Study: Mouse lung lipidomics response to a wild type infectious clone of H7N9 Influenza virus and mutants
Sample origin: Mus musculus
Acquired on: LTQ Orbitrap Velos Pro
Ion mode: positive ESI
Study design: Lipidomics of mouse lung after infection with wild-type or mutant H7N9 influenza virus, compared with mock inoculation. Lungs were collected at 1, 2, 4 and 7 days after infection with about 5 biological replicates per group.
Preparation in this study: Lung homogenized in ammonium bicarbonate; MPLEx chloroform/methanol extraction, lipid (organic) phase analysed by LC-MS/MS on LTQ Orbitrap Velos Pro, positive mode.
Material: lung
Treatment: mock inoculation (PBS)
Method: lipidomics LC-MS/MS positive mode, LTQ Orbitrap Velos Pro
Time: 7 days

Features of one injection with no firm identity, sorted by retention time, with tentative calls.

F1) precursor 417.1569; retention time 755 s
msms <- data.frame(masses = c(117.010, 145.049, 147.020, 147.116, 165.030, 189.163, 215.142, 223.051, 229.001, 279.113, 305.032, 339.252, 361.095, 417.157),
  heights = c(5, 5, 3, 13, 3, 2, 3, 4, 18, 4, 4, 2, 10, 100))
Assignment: Tentatively CC(C)(C)c1ccc(OP2OCC3(COP(O)OC3)CO2)c(C(C)(C)C)c1 or a related isomer (C19H30O6P2, [M+H]+). Confidence 0.51.
Peak assignments: 147.020: C5H8O3P+; 147.116: C11H15+; 189.163: C14H21+; 215.142: C15H19O+; 223.051: C11H12O3P+; 229.001: C5H11O6P2+; 279.113: C15H20O3P+; 305.032: C11H15O6P2+; 361.095: C15H23O6P2+; 417.157: C19H31O6P2+ precursor
Structure candidates for C19H30O6P2 [M+H]+, most likely first: CC(C)(C)c1ccc(OP2OCC3(COP(O)OC3)CO2)c(C(C)(C)C)c1 46%; other 54%

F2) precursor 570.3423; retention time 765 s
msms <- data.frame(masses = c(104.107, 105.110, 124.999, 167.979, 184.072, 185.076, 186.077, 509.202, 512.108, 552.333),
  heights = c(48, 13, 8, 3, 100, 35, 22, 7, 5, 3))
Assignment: Tentatively the lipid LPC 22:6 (C30H50NO7P, [M+H]+). The selected precursor is its M+2 isotope peak. Confidence 0.52.

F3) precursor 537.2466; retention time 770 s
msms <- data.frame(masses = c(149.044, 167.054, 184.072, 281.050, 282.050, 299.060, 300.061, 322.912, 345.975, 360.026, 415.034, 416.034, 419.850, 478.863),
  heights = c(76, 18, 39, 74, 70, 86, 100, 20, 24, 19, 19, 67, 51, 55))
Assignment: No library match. Formula: undetermined. Fragments with one fitting formula: 149.044 C5H9O5+.

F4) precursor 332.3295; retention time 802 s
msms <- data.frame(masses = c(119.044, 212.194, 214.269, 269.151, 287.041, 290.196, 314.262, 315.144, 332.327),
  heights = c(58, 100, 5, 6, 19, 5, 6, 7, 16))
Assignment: Composition C23H42N+; not identified further. A better scan would help confirm this. Some main peaks are unassigned, so the spectrum may be mixed.

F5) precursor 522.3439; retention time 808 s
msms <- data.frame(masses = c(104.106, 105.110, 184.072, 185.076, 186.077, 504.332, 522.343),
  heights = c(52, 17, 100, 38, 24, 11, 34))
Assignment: Likely the lipid LPC 18:2 (C26H50NO7P, [M+H]+). The selected precursor is its M+2 isotope peak. Confidence 0.77.

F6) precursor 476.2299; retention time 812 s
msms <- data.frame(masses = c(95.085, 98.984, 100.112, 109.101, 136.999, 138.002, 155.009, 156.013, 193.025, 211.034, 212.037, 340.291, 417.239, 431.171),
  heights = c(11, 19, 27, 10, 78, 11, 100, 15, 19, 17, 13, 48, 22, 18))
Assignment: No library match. Formula: undetermined. Fragments with one fitting formula: 109.101 C8H13+, 100.112 C6H14N+, 95.085 C7H11+.

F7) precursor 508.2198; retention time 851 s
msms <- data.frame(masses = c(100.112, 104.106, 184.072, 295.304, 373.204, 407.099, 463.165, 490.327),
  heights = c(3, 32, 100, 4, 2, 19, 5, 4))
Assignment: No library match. Formula candidates: C31H30N3O4+ 0.28. Fragments with one fitting formula: 104.106 C5H14NO+. Often a marker: 104.106 (choline); isomers are possible.

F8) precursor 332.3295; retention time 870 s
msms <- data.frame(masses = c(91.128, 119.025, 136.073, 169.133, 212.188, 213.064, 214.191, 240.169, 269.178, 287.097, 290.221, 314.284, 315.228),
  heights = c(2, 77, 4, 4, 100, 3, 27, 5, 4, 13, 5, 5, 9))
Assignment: Composition C23H42N+; not identified further. A better scan would help confirm this. Some main peaks are unassigned, so the spectrum may be mixed.

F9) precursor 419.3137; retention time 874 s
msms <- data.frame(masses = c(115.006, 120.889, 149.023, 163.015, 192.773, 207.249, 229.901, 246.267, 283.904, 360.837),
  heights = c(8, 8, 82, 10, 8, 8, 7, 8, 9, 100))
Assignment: Tentative composition C26H43O4+. A better scan would help confirm this.

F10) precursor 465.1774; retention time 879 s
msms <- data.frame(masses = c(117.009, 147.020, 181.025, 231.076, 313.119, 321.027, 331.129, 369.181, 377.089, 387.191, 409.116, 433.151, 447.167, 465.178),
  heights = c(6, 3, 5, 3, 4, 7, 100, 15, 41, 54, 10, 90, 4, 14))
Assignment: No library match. Formula candidates: C20H35O8P2+ 0.58. The first would be C20H34O8P2 as [M+H]+. Under C20H35O8P2+: assigned ions: 447.167 C20H33O7P2+, 433.151 C19H31O7P2+, 409.116 C16H27O8P2+, 377.089 C15H23O7P2+, 369.181 C19H30O5P+, 321.027 C11H15O7P2+, 313.119 C15H22O5P+, 181.025 C5H10O5P+. Neutral losses: CH4O to 433.151.

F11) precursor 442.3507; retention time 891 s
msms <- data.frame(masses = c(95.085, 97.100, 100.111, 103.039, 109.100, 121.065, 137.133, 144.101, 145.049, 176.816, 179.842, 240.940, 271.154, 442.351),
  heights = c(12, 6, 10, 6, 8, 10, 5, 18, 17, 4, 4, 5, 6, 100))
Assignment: Tentative composition C25H48NO5+. Confidence 0.69.
Peak assignments: 95.085: C7H11+; 97.100: C7H13+; 100.111: C6H14N+; 103.039: C4H7O3+; 109.100: C8H13+; 121.065: C8H9O+; 137.133: C10H17+; 144.101: C7H14NO2+; 145.049: C6H9O4+; 271.154: C14H23O5+; 442.351: C25H48NO5+ precursor

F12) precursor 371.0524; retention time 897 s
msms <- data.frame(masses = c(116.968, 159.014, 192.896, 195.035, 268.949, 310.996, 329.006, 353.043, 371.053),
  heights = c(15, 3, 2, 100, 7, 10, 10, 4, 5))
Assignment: Likely metal adduct ion. Confidence 0.78.

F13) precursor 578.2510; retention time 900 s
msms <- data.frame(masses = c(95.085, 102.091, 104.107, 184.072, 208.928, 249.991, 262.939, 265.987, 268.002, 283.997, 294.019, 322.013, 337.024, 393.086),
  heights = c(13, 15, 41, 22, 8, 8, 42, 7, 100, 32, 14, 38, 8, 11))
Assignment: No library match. Formula: undetermined. Fragments with one fitting formula: 104.107 C5H14NO+, 102.091 C5H12NO+, 95.085 C7H11+. Often a marker: 104.107 (choline); isomers are possible.

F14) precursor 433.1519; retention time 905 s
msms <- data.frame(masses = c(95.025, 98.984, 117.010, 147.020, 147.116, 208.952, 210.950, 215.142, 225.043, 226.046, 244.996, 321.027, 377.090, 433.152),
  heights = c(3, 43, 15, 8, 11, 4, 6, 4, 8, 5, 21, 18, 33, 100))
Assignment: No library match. Formula: undetermined. Neutral losses: C4H8 to 377.090. Fragments with one fitting formula: 147.116 C11H15+.

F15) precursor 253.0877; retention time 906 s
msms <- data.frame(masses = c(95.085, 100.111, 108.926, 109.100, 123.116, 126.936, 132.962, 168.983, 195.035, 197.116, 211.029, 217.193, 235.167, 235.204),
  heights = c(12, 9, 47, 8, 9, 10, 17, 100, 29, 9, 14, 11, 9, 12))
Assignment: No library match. Formula: undetermined. Fragments with one fitting formula: 123.116 C9H15+, 109.100 C8H13+, 95.085 C7H11+.

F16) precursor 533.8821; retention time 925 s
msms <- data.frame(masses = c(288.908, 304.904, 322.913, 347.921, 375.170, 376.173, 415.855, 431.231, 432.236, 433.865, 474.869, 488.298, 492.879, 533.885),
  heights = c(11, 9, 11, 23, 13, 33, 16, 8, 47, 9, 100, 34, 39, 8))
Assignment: Likely inorganic or metal-containing ion. Confidence 0.80.

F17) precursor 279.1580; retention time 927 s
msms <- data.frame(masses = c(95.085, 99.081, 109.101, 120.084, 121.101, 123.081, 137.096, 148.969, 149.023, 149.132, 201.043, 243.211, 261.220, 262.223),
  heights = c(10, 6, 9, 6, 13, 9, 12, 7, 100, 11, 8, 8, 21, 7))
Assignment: Likely formula C16H22O4 ([M+H]+, ion C16H23O4+). Likely class: Benzene and substituted derivatives. Confidence 0.81.
Peak assignments: 95.085: C7H11+; 109.101: C8H13+; 121.101: C9H13+; 137.096: C9H13O+; 149.023: C8H5O3+; 149.132: C11H17+
Structure candidates for C16H22O4 [M+H]+, most likely first: Dibutyl phthalate, CCCCOC(=O)c1ccccc1C(=O)OCCCC 9%; Diisobutyl phthalate, CC(C)COC(=O)c1ccccc1C(=O)OCC(C)C 3%; other 88%

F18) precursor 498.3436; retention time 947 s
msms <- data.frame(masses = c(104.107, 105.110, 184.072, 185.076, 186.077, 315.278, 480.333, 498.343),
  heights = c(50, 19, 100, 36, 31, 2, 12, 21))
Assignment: Tentative composition C24H51NO7P+. The selected precursor is its M+2 isotope peak. Confidence 0.74.

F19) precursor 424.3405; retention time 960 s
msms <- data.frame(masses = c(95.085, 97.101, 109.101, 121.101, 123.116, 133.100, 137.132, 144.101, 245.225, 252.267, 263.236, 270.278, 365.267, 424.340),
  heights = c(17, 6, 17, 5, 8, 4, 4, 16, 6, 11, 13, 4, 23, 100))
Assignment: Tentative composition C25H46NO4+. Likely class: Fatty Acyls. Confidence 0.69.
Peak assignments: 95.085: C7H11+; 97.101: C7H13+; 109.101: C8H13+; 121.101: C9H13+; 123.116: C9H15+; 133.100: C10H13+; 137.132: C10H17+; 144.101: C7H14NO2+; 245.225: C18H29+; 252.267: C17H34N+; 263.236: C18H31O+; 270.278: C17H36NO+; 365.267: C22H37O4+; 424.340: C25H46NO4+ precursor

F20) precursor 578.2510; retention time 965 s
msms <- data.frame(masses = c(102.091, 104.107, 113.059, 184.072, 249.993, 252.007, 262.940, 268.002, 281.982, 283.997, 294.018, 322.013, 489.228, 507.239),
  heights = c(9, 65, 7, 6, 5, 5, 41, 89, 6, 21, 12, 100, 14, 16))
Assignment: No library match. Formula: undetermined. Fragments with one fitting formula: 113.059 C6H9O2+, 104.107 C5H14NO+, 102.091 C5H12NO+. Often a marker: 104.107 (choline); isomers are possible.

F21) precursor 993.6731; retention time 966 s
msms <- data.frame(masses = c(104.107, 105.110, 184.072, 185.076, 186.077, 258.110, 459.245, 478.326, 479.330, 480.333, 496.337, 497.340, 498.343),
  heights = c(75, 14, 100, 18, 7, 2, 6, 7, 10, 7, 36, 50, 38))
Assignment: Tentative composition C48H101N2O14P2+. The selected precursor is its M+2 isotope peak. Confidence 0.79.

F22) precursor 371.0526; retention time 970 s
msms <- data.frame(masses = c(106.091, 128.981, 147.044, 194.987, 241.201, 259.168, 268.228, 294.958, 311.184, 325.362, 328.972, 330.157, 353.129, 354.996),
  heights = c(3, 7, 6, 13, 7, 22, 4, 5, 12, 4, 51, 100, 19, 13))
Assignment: Likely metal adduct ion. A better scan would help confirm this. Confidence 0.76.

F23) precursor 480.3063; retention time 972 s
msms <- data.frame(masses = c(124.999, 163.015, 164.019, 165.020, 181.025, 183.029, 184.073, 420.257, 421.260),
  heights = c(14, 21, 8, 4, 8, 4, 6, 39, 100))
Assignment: Composition C23H47NO7P+; not identified further. A better scan would help confirm this.

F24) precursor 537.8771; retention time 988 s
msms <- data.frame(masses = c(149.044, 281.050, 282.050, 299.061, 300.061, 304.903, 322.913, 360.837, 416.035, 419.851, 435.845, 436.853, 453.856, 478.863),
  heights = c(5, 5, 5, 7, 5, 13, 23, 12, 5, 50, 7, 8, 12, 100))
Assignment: Likely inorganic or metal-containing ion. Confidence 0.80.

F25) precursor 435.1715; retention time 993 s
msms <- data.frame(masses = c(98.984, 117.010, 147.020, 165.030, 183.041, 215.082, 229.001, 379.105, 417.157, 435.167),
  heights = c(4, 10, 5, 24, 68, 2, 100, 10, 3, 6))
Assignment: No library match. Formula candidates: C17H33NaO9P+ 0.12.

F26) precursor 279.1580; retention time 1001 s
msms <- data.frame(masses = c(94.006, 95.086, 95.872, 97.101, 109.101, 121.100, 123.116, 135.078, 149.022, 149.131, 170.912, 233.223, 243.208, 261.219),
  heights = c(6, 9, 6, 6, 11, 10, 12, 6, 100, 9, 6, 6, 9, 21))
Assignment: Likely formula C16H22O4 ([M+H]+, ion C16H23O4+). Likely class: Benzene and substituted derivatives. A better scan would help confirm this. Confidence 0.93.
Peak assignments: 95.086: C7H11+; 97.101: C7H13+; 109.101: C8H13+; 121.100: C9H13+; 123.116: C9H15+; 149.022: C8H5O3+
Structure candidates for C16H22O4 [M+H]+, most likely first: Dibutyl phthalate, CCCCOC(=O)c1ccccc1C(=O)OCCCC 30%; Diisobutyl phthalate, CC(C)COC(=O)c1ccccc1C(=O)OCC(C)C 5%; other 65%

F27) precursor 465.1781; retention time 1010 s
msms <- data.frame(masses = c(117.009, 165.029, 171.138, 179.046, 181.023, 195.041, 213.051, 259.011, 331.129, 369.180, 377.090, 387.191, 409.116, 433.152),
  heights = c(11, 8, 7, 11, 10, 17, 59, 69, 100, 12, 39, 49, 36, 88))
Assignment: Tentative composition C20H35O8P2+. Confidence 0.61.
Peak assignments: 171.138: C10H19O2+; 179.046: C6H12O4P+; 195.041: C6H12O5P+; 259.011: C6H13O7P2+; 369.180: C19H30O5P+; 377.090: C15H23O7P2+; 409.116: C16H27O8P2+; 433.152: C19H31O7P2+

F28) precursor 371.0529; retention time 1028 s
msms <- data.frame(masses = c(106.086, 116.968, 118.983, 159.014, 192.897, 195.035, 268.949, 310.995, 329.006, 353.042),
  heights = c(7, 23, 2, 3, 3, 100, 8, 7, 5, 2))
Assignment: Likely metal adduct ion. Confidence 0.78.

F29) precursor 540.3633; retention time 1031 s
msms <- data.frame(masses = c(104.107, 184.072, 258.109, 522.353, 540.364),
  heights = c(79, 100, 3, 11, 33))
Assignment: Likely formula C26H54NO8P ([M+H]+, ion C26H55NO8P+). Likely class: Glycerophospholipids. Confidence 0.90.
Peak assignments: 104.107: C5H14NO+; 184.072: C5H15NO4P+; 522.353: C26H53NO7P+; 540.364: C26H55NO8P+ precursor
